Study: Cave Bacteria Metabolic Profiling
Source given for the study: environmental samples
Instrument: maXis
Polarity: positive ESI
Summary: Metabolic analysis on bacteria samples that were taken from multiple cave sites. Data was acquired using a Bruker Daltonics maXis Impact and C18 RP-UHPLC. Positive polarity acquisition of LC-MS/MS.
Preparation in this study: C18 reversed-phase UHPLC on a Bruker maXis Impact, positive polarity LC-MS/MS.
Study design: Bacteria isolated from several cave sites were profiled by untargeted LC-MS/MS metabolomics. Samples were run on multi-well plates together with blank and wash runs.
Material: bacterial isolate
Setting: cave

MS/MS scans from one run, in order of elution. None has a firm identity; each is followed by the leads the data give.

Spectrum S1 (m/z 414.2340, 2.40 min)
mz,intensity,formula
86.0969,20,C5H12N+
101.0698,6,
102.0540,6,C4H8NO2+
110.0721,9,C5H8N3+
112.0844,7,
127.0859,15,C6H11N2O+
129.1012,24,C6H13N2O+
130.0486,40,
131.0526,7,
140.0828,14,C6H10N3O+
143.1170,23,C7H15N2O+
147.0761,68,C5H11N2O3+
148.0770,7,
153.0668,7,C7H9N2O2+
155.0816,13,C7H11N2O2+
158.0936,9,C6H12N3O2+
168.0769,11,C7H10N3O2+
183.1476,19,
197.1290,6,C10H17N2O2+
201.1223,8,C9H17N2O3+
203.1010,17,
211.1441,10,C11H19N2O2+
215.1410,8,
217.1187,7,C9H17N2O4+
226.1169,7,
227.1034,23,C10H15N2O4+
229.1535,34,C11H21N2O3+
244.1289,100,C10H18N3O4+
245.1325,18,
247.1235,8,
256.1355,8,C16H18NO2+
286.1550,11,C16H20N3O2+
302.1277,7,
302.1674,7,
304.1632,23,
351.1998,7,C17H27N4O4+ (CH5NO2 lost)
Best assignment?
Ion C18H32N5O6+, likely [M+H]+ of C18H31N5O6; structure open. A better scan would help confirm this. (p = 0.76)

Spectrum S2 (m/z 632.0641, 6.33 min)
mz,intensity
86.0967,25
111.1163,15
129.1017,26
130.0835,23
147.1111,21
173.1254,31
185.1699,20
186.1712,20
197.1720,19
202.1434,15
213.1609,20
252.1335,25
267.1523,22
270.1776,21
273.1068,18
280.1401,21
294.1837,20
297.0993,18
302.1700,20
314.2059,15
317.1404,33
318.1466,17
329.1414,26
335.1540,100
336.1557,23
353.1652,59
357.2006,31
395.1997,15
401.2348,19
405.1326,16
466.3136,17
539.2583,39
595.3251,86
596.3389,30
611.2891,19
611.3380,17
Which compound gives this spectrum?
Low-mass fragments fit 147.1111 C6H15N2O2+, 111.1163 C8H15+, 86.0967 C5H12N+. Possible markers: 86.0967 (leucine or isoleucine immonium). No confident formula. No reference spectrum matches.

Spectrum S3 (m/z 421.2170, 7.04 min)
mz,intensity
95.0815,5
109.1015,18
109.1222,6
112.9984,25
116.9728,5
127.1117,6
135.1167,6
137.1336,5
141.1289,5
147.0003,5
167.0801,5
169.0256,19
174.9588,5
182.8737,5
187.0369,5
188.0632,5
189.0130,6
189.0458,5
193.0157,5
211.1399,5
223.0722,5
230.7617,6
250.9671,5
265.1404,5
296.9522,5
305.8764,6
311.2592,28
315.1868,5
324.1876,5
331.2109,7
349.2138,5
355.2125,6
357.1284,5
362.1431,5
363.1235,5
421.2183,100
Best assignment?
Neutral losses: C3H9N to 362.1431. Low-mass fragments fit 137.1336 C10H17+. No confident formula. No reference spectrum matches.

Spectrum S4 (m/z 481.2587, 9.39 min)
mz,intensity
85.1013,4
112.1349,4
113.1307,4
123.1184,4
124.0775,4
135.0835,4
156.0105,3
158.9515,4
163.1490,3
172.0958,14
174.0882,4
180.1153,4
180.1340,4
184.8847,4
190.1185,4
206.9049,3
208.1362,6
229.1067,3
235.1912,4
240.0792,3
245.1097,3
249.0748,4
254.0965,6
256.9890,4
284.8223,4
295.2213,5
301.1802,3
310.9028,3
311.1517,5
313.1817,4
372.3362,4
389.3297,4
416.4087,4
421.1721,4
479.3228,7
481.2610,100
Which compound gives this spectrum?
Low-mass fragments fit 163.1490 C12H19+, 124.0775 C7H10NO+, 123.1184 C9H15+, 113.1307 C8H17+, 85.1013 C6H13+. No confident formula. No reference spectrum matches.
